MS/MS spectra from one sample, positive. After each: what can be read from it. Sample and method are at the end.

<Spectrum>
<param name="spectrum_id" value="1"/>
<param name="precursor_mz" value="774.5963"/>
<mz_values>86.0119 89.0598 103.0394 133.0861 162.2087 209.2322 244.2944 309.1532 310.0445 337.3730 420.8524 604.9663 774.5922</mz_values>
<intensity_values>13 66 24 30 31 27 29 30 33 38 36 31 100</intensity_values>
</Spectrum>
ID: Ion formula probably C39H84NO13+. This scan alone may not settle the call. Retention time: 1 s. CE 35.

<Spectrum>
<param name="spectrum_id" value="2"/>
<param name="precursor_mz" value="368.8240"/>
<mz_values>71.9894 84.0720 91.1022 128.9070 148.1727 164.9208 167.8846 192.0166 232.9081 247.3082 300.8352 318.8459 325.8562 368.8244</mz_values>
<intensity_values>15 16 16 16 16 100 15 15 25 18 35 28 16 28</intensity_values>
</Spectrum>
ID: Likely inorganic or metal-containing ion. The spectrum may be mixed. Retention time: 1 s. CE 35.

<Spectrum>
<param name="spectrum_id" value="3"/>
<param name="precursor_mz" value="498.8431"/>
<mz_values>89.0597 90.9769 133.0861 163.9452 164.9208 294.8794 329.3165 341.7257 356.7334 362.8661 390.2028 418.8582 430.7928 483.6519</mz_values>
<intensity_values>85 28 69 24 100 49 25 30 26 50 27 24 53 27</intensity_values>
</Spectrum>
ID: Likely inorganic or metal-containing ion. Retention time: 1 s. CE 35.

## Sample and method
Sample origin: Homo sapiens
Mass spectrometer: Obitrap ID-X Tribrid
Study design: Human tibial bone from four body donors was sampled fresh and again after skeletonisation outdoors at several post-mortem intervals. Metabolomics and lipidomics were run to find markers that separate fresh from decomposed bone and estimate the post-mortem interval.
Time: 2-10 days (fresh, pre-placement)
Material: tibial bone
Decomposition stage: Fresh
Clinical group: deceased body donor
Method: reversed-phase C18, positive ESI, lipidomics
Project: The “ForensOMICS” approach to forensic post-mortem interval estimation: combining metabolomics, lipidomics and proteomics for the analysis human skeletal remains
